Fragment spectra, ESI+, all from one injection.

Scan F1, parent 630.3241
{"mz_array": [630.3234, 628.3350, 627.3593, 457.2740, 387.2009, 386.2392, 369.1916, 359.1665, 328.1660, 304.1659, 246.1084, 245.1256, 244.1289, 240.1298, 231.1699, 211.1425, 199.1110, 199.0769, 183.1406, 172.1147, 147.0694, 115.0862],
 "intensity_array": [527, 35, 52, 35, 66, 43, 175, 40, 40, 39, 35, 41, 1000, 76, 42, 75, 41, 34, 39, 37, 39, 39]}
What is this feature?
C30H44N7O8+; most likely C30H43N7O8 as [M+H]+. No structure assigned. A better scan would help confirm this. Estimated probability 0.79. Elutes at 140 s.
Candidates for C30H43N7O8 [M+H]+, with the chance of each: NCCCCC(NC(=O)C1CCC(=O)N1)C(=O)NC(Cc1ccccc1)C(=O)N1CCCC1C(=O)NC(CCC(N)=O)C(=O)O (in silico), p=0.15 | none of these, p=0.85
Peak assignments: 199.1110: C14H15O+ | 211.1425: C11H19N2O2+ | 231.1699: C11H23N2O3+ | 240.1298: C6H18N5O5+ | 630.3234: C30H44N7O8+ (precursor)

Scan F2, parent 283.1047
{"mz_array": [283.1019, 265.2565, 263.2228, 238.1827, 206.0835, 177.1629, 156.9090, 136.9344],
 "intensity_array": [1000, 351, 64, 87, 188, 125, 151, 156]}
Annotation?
The ion is C14H16N2NaO3+. Another ion of the same compound would help confirm this. Elutes at 116 s.

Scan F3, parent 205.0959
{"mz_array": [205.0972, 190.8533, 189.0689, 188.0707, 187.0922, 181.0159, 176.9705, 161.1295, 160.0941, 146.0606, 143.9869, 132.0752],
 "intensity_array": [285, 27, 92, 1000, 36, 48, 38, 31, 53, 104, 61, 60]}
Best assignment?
Tentatively Tryptophan, NC(Cc1c[nH]c2ccccc12)C(=O)O or a related isomer (C11H12N2O2, [M+H]+). A better scan would help confirm this. Estimated probability 0.62. Elutes at 57 s.
Candidates for C11H12N2O2 [M+H]+, with the chance of each: Tryptophan, NC(Cc1c[nH]c2ccccc12)C(=O)O, p=0.41 | 2-(1H-indol-3-ylmethylamino)acetic acid, O=C(O)CNCc1c[nH]c2ccccc12, p=0.09 | none of these, p=0.50
Peak assignments: 146.0606: C9H8NO+ loss of C2H5NO | 188.0707: C11H10NO2+ loss of NH3 | 205.0972: C11H13N2O2+ (precursor)

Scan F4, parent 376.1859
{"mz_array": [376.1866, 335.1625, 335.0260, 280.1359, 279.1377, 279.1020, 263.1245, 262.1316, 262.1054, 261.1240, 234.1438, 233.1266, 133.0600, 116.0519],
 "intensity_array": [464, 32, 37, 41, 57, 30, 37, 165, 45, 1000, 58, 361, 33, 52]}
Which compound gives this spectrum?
Tentatively Pro-Tyr-Pro, O=C(NC(Cc1ccc(O)cc1)C(=O)N1CCCC1C(=O)O)C1CCCN1 or a related isomer (C19H25N3O5, [M+H]+). Estimated probability 0.69. Elutes at 116 s.
Candidates for C19H25N3O5 [M+H]+, with the chance of each: Pro-Tyr-Pro, O=C(NC(Cc1ccc(O)cc1)C(=O)N1CCCC1C(=O)O)C1CCCN1, p=0.69 | none of these, p=0.31
Peak assignments: 233.1266: C13H17N2O2+ loss of C6H9NO3 | 234.1438: C9H20N3O4+ loss of C10H6O | 261.1240: C14H17N2O3+ loss of C5H9NO2 | 262.1054: C14H16NO4+ loss of C5H10N2O | 262.1316: C17H16N3+ loss of C2H10O5 | 376.1866: C19H26N3O5+ (precursor)

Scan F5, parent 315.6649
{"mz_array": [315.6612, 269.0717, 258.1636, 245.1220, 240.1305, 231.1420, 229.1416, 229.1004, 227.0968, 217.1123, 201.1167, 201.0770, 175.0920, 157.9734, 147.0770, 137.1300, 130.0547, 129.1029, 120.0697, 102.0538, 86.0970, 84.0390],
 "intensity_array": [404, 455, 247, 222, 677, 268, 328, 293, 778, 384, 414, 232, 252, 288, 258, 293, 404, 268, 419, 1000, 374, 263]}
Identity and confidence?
Low-mass fragments fit 102.0538 C4H8NO2+, 86.0970 C5H12N+. Commonly read as 86.0970 (leucine or isoleucine immonium), though other structures fit. No confident formula. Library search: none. Elutes at 142 s.

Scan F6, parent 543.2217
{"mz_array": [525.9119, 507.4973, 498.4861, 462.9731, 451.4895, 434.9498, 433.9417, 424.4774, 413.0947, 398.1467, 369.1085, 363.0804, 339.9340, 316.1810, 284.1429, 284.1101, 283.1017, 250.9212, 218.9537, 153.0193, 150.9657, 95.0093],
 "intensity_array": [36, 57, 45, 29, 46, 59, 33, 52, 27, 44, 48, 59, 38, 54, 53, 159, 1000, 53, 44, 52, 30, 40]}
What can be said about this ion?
The ion is C28H32N4NaO6+. A better scan would help confirm this. Estimated probability 0.96. Elutes at 119 s.
Peak assignments: 95.0093: C3H4NaO2+ | 153.0193: C7H5O4+ | 363.0804: C19H16NaO6+ loss of C9H16N4

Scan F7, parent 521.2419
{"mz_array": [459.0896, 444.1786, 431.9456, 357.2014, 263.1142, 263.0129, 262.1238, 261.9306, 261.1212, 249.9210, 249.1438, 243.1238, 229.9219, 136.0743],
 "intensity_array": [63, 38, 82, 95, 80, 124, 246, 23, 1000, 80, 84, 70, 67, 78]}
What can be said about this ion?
The ion is C28H33N4O6+. A better scan would help confirm this. Estimated probability 0.95. Elutes at 120 s.
Peak assignments: 136.0743: C8H10NO+ | 249.1438: C10H21N2O5+

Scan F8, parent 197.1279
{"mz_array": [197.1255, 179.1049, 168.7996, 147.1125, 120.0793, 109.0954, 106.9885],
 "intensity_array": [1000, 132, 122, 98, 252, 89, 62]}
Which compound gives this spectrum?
The ion is C10H17N2O2+. A better scan would help confirm this. Elutes at 103 s.

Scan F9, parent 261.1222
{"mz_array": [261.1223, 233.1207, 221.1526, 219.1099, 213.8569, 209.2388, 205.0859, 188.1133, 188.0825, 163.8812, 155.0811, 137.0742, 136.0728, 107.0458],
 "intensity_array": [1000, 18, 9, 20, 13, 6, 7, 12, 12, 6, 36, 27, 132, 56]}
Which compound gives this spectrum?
The ion is C14H17N2O3+. Elutes at 120 s.

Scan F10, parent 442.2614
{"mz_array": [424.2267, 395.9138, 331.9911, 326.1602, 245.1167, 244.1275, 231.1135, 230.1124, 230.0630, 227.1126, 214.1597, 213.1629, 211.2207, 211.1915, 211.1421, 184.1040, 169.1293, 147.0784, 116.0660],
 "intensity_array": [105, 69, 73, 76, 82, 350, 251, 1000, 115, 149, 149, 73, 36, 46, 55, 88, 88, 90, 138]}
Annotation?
C20H36N5O6+; most likely C20H35N5O6 as [M+H]+. No structure assigned. A better scan would help confirm this. Estimated probability 0.74. Elutes at 105 s.
Candidates for C20H35N5O6 [M+H]+, with the chance of each: CCC(C)C(N)C(=O)NC(C(=O)N1CCCC1C(=O)NC(CC(N)=O)C(=O)O)C(C)C (in silico), p=0.08 | CC(C)CC(N)C(=O)NC(C(=O)N1CCCC1C(=O)NC(CC(N)=O)C(=O)O)C(C)C (in silico), p=0.04 | none of these, p=0.88
Peak assignments: 211.1421: C11H19N2O2+ | 211.1915: C11H23N4+ | 213.1629: C16H21+ | 214.1597: C15H20N+ | 227.1126: C9H15N4O3+ | 230.1124: C9H16N3O4+ | 244.1275: C10H18N3O4+ loss of C10H18N2O2

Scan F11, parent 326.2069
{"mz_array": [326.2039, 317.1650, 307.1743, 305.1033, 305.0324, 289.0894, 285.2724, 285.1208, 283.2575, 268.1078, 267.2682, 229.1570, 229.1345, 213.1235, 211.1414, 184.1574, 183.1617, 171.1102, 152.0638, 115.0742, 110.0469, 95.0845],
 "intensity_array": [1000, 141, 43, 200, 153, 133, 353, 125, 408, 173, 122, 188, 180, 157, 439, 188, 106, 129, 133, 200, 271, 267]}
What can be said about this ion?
Best ion formula, uncertain: C16H28N3O4+. A better scan would help confirm this. Elutes at 125 s.

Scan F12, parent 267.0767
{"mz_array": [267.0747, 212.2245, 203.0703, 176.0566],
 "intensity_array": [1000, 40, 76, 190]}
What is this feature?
Tentatively Cyclo(L-Pro-OMet), C[S+]([O-])CCC1NC(=O)C2CCCN2C1=O or a related isomer (C10H16N2O3S, [M+Na]+). Likely class: Carboxylic acids and derivatives. Another ion of the same compound would help confirm this. Estimated probability 0.57. Elutes at 48 s.

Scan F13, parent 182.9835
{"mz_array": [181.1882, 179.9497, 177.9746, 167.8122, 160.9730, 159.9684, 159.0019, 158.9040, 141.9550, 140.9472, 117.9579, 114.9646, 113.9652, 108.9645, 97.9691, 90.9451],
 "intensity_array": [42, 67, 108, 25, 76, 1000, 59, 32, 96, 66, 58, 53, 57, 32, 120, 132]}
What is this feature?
Reads as inorganic or metal-containing ion. Estimated probability 0.80. Elutes at 46 s.

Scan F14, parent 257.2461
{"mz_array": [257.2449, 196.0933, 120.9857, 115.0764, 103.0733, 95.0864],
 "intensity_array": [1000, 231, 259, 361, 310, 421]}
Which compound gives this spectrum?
C16H33O2+; most likely C16H32O2 as [M+H]+. No structure assigned. Estimated probability 0.75. Elutes at 71 s.
Candidates for C16H32O2 [M+H]+, with the chance of each: Methyl pentadecanoate, CCCCCCCCCCCCCCC(=O)OC, p=0.30 | Tetradecyl acetate, CCCCCCCCCCCCCCOC(C)=O, p=0.08 | undecyl pentanoate, CCCCCCCCCCCOC(=O)CCCC, p=0.04 | Ethyl myristate, CCCCCCCCCCCCCC(=O)OCC, p=0.04 | none of these, p=0.54
Peak assignments: 95.0864: C7H11+ loss of C9H22O2 | 103.0733: C5H11O2+ loss of C11H22 | 115.0764: C6H11O2+ loss of C10H22 | 257.2449: C16H33O2+ (precursor)

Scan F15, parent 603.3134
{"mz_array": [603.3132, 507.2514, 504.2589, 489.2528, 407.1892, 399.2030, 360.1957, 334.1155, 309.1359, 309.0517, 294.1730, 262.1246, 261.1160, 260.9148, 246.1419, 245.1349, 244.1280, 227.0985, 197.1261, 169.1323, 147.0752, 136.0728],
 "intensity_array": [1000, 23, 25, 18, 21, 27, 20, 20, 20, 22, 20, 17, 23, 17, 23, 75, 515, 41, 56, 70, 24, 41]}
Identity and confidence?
[M+H]+ of C29H42N6O8; probably CC(C)C(N)C(=O)N1CCCC1C(=O)NC(Cc1ccc(O)cc1)C(=O)N1CCCC1C(=O)NC(CCC(N)=O)C(=O)O or a near isomer. Likely class: Polypeptides. Estimated probability 0.74. Elutes at 133 s.
Candidates for C29H42N6O8 [M+H]+, with the chance of each: CC(C)C(N)C(=O)N1CCCC1C(=O)NC(Cc1ccc(O)cc1)C(=O)N1CCCC1C(=O)NC(CCC(N)=O)C(=O)O, p=0.74 | none of these, p=0.26
Peak assignments: 147.0752: C5H11N2O3+ | 169.1323: C9H17N2O+ | 227.0985: C5H15N4O6+ | 244.1280: C10H18N3O4+ | 246.1419: C10H20N3O4+ | 507.2514: C23H35N6O7+ loss of C6H8O | 603.3132: C29H43N6O8+ (precursor)

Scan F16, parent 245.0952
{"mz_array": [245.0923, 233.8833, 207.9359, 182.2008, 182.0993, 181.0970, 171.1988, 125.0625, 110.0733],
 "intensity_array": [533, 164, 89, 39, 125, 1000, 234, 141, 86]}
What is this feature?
C10H17N2O3S+; most likely C10H16N2O3S as [M+H]+. No structure assigned. A better scan would help confirm this. Estimated probability 0.79. Elutes at 48 s.
Peak assignments: 181.0970: C9H13N2O2+ loss of CH4OS | 245.0923: C10H17N2O3S+ (precursor)

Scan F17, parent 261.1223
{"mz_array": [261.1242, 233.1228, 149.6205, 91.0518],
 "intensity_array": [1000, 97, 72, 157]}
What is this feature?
The ion is C14H17N2O3+. A better scan would help confirm this. Elutes at 58 s.

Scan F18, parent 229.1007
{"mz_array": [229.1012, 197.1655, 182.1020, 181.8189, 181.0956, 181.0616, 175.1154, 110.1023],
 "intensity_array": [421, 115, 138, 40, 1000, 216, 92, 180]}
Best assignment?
Tentatively cyclo(methionylpropyl), CSCCC1NC(=O)C2CCCN2C1=O or a related isomer (C10H16N2O2S, [M+H]+). Estimated probability 0.57. Elutes at 126 s.
Candidates for C10H16N2O2S [M+H]+, with the chance of each: cyclo(methionylpropyl), CSCCC1NC(=O)C2CCCN2C1=O, p=0.57 | none of these, p=0.43
Peak assignments: 181.0956: C9H13N2O2+ loss of CH4S | 229.1012: C10H17N2O2S+ (precursor)

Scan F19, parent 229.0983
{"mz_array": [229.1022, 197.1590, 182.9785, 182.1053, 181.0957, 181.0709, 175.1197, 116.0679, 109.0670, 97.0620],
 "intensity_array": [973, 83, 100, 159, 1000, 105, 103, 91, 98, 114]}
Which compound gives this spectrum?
C10H17N2O2S+; most likely C10H16N2O2S as [M+H]+. No structure assigned. A better scan would help confirm this. Estimated probability 0.90. Elutes at 127 s.
Candidates for C10H16N2O2S [M+H]+, with the chance of each: cyclo(methionylpropyl), CSCCC1NC(=O)C2CCCN2C1=O, p=0.21 | CSCCc1ncc(C(C)C)n(O)c1=O, p=0.04 | none of these, p=0.75
Peak assignments: 181.0957: C9H13N2O2+ loss of CH4S | 229.1022: C10H17N2O2S+ (precursor)

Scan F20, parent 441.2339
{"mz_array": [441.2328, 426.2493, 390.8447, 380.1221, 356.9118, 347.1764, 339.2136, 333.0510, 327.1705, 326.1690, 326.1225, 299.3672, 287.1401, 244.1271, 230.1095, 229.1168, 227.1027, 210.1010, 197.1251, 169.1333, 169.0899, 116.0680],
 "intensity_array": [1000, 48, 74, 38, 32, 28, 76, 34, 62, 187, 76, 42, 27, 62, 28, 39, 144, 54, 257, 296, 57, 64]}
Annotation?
C20H33N4O7+; most likely C20H32N4O7 as [M+H]+. No structure assigned. A better scan would help confirm this. Estimated probability 0.87. Elutes at 110 s.
Peak assignments: 169.1333: C9H17N2O+ | 197.1251: C5H17N4O4+ | 210.1010: C13H12N3+ | 227.1027: C10H15N2O4+ | 229.1168: C10H17N2O4+ | 244.1271: C10H18N3O4+ loss of C10H15NO3 | 326.1225: C15H20NO7+ loss of C5H13N3 | 326.1690: C15H24N3O5+ loss of C5H9NO2 | 347.1764: C15H27N2O7+ loss of C5H6N2 | 441.2328: C20H33N4O7+ (precursor)

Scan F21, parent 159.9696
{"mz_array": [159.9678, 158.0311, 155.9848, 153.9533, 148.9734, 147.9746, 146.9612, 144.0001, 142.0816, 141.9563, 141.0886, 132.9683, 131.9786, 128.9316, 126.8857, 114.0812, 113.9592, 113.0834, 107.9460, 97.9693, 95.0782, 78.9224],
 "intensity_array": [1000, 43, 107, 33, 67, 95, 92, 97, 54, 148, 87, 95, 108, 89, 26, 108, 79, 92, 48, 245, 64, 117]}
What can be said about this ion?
Best ion formula, uncertain: C4H2NO4S+. This spectrum alone may not be enough to confirm it. Elutes at 107 s.

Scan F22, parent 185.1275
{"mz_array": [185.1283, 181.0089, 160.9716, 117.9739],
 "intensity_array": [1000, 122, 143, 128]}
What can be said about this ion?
Best ion formula, uncertain: C9H17N2O2+. Elutes at 128 s.

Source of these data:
Organism or sample type: Staphylococcus aureus
Mass spectrometer: maXis
Extract: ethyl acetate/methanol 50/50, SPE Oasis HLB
Clinical group: atopic dermatitis
Material: bacterial isolate extract
Study: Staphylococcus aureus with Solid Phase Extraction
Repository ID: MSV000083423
